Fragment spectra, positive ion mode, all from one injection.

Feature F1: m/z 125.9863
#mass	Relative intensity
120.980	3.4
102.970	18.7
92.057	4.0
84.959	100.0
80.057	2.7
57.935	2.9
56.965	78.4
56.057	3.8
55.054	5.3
Reads as calcium adduct ion (CaC3H4NO2+). Eluted at 602 s.

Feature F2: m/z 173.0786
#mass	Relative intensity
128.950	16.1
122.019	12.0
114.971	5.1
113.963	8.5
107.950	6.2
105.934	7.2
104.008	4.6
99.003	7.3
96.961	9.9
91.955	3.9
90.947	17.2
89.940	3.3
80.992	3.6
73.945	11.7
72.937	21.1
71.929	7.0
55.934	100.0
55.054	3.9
Reads as inorganic or metal-containing ion. Eluted at 593 s.

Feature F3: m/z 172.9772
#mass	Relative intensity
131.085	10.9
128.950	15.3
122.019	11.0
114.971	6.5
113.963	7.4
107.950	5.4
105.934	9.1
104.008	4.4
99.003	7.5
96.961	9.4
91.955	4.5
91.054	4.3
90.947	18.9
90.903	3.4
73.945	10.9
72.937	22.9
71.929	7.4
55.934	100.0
Reads as inorganic or metal-containing ion. Eluted at 583 s.

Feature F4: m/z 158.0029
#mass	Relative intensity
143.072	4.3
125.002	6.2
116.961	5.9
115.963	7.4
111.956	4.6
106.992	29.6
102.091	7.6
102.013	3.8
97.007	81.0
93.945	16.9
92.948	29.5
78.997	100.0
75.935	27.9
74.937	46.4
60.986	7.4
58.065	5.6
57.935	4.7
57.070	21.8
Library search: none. No formula scored well. Eluted at 611 s.

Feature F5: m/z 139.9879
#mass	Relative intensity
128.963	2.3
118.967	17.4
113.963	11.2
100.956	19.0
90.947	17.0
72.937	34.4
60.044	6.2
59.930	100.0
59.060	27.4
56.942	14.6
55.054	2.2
Reads as inorganic or metal-containing ion. Eluted at 581 s.

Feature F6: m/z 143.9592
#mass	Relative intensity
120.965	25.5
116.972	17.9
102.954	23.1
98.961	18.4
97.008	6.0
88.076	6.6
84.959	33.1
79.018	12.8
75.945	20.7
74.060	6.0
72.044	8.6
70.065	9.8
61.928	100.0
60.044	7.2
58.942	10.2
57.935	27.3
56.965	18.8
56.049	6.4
Reads as inorganic or metal-containing ion. Eluted at 595 s.

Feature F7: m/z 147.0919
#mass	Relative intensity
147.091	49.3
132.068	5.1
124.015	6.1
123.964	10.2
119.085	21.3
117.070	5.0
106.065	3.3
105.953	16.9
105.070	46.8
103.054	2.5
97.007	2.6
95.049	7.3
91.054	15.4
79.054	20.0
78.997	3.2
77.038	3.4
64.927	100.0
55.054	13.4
C9H11N2+; most likely C9H10N2 as [M+H]+. No structure assigned. Eluted at 601 s.

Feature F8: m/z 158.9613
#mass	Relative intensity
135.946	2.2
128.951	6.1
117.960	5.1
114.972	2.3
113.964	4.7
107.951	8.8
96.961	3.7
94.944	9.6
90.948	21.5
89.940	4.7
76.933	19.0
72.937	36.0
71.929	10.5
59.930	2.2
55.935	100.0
Reads as inorganic or metal-containing ion. Eluted at 598 s.

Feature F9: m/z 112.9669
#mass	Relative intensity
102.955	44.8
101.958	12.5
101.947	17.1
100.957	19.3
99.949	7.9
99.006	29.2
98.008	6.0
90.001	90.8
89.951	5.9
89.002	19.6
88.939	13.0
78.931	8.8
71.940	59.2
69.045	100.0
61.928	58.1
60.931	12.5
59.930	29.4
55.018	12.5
Reads as inorganic or metal-containing ion. Eluted at 584 s.

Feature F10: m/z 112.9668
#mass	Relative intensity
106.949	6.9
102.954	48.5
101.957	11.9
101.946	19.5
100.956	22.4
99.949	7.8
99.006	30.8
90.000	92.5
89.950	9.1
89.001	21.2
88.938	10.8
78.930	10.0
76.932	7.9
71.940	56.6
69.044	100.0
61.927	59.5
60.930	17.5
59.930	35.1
Reads as inorganic or metal-containing ion. Eluted at 610 s.

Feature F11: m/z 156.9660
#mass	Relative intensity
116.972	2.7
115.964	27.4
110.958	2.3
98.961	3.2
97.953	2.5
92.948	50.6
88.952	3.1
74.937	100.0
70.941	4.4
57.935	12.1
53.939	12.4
Reads as inorganic or metal-containing ion. Eluted at 588 s.

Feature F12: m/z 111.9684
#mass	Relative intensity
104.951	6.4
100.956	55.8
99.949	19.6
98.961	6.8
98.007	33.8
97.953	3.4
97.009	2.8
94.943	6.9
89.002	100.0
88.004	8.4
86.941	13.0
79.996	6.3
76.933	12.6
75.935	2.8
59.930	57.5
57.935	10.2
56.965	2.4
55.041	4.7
Reads as inorganic or metal-containing ion. Eluted at 610 s.

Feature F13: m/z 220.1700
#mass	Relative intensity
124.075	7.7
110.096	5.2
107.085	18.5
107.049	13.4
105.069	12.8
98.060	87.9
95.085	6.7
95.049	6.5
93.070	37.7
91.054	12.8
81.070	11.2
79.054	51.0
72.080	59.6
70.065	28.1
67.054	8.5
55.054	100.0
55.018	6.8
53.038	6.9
Tentatively the lipid FA 10:3 amide of pyrrolidine (C14H21NO, [M+H]+). Eluted at 591 s.
Peak formulas, by exact mass: 53.038 = C4H5+; 55.018 = C3H3O+; 55.054 = C4H7+; 67.054 = C5H7+; 70.065 = C4H8N+; 72.080 = C4H10N+; 79.054 = C6H7+; 81.070 = C6H9+; 91.054 = C7H7+; 93.070 = C7H9+; 95.049 = C6H7O+; 95.085 = C7H11+; 98.060 = C5H8NO+; 105.069 = C8H9+; 107.049 = C7H7O+; 107.085 = C8H11+; 110.096 = C7H12N+; 124.075 = C7H10NO+ (C7H12 lost)

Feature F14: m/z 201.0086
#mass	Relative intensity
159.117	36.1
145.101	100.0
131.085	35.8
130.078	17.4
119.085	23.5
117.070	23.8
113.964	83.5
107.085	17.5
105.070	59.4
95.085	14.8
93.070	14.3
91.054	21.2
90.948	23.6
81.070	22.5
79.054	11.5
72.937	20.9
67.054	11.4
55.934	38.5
Reads as iron adduct ion (FeC6H11NO3+). Eluted at 601 s.

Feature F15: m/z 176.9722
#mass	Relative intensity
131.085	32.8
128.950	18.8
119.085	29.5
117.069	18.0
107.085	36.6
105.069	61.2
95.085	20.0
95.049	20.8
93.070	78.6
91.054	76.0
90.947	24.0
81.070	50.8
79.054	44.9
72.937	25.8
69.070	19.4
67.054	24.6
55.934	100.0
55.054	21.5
Reads as inorganic or metal-containing ion. A better scan would help confirm this. Eluted at 594 s.

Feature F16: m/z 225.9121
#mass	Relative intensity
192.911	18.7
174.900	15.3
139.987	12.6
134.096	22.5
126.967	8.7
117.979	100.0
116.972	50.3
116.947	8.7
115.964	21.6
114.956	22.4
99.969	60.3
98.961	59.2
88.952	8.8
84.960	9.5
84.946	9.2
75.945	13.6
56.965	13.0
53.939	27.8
Reads as inorganic or metal-containing ion. Eluted at 601 s.

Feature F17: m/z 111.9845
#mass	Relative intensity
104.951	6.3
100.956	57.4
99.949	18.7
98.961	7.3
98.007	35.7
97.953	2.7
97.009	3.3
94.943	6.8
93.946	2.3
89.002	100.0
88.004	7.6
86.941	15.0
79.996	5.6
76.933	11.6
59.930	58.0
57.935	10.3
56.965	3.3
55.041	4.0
Reads as inorganic or metal-containing ion. Eluted at 593 s.

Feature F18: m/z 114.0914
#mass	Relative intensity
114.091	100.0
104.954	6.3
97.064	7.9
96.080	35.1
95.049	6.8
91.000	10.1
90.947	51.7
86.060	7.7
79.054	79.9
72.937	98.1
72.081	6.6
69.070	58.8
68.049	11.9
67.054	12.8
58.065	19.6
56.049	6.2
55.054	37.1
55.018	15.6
C6H12NO+; most likely C6H11NO as [M+H]+. No structure assigned. Eluted at 599 s.
Peak formulas, by exact mass: 55.018 = C3H3O+ (C3H9N lost); 55.054 = C4H7+ (C2H5NO lost); 56.049 = C3H6N+ (C3H6O lost); 58.065 = C3H8N+ (C3H4O lost); 67.054 = C5H7+ (CH5NO lost); 68.049 = C4H6N+ (C2H6O lost); 69.070 = C5H9+ (CH3NO lost); 72.081 = C4H10N+ (C2H2O lost); 79.054 = C6H7+ (H2O + NH3 lost); 86.060 = C4H8NO+ (C2H4 lost); 96.080 = C6H10N+ (H2O lost); 97.064 = C6H9O+ (NH3 lost); 114.091 = precursor
Candidates, with the chance of each: Caprolactam, OC1=NCCCCC1 as [M+H]+ (12%); Aminocaproic acid, NCCCCCC(=O)O as [M+H-H2O]+ (4%); Leucine, CC(C)CC(N)C(=O)O as [M+H-H2O]+ (4%); 3-iminohexan-2-one, CCCC(=N)C(C)=O as [M+H]+ (3%); not listed (77%)

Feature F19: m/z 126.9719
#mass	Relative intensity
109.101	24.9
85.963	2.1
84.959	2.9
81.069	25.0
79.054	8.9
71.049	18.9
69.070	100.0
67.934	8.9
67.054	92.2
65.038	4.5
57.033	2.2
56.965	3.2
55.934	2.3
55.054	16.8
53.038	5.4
Reads as inorganic or metal-containing ion. A better scan would help confirm this. Eluted at 602 s.

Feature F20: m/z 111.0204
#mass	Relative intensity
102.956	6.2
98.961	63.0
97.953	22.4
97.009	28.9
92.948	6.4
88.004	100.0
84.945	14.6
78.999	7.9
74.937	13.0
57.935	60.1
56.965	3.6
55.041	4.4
Reads as inorganic or metal-containing ion. Eluted at 602 s.

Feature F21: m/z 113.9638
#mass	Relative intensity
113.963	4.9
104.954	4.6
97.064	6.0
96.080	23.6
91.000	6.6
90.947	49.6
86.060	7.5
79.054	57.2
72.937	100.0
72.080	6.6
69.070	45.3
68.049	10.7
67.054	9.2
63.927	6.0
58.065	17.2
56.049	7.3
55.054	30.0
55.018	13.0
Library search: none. No formula scored well. Eluted at 578 s.

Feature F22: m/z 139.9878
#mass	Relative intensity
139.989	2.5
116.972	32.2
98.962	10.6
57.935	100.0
Reads as inorganic or metal-containing ion. Eluted at 605 s.

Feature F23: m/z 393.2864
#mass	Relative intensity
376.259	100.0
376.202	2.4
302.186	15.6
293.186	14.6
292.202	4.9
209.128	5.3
[M+NH4]+ of C21H33N3O3; best candidate, uncertain: CC(C)(C)C(=O)Nc1cc(NC(=O)C(C)(C)C)cc(NC(=O)C(C)(C)C)c1. Eluted at 580 s.
Peak formulas, by exact mass: 209.128 = C11H17N2O2+; 292.202 = C16H26N3O2+; 293.186 = C16H25N2O3+; 302.186 = C19H26O3+•; 376.259 = C21H34N3O3+ (NH3 lost)
Candidates for C21H33N3O3 [M+NH4]+, with the chance of each: CC(C)(C)C(=O)Nc1cc(NC(=O)C(C)(C)C)cc(NC(=O)C(C)(C)C)c1 (65%); N-[3,5-bis(2-methylbutanoylamino)phenyl]-2-methylbutanamide, CCC(C)C(=O)Nc1cc(NC(=O)C(C)CC)cc(NC(=O)C(C)CC)c1 (5%); not listed (30%)

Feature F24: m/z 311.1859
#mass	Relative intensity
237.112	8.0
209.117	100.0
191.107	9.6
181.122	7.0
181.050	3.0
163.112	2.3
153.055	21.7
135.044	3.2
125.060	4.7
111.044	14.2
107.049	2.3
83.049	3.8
C17H27O5+; most likely C17H26O5 as [M+H]+. No structure assigned. Eluted at 577 s.
Peak formulas, by exact mass: 111.044 = C6H7O2+; 125.060 = C7H9O2+; 153.055 = C8H9O3+; 181.122 = C11H17O2+; 191.107 = C12H15O2+; 209.117 = C12H17O3+; 237.112 = C13H17O4+ (C4H10O lost)

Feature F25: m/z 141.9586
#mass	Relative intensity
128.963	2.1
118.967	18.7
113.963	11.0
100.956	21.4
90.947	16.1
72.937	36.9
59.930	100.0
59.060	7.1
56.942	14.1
Reads as inorganic or metal-containing ion. Eluted at 605 s.

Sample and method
Organism or sample type: Piper nigrum
Method: Orbitrap ID-X, LC-MS/MS
Data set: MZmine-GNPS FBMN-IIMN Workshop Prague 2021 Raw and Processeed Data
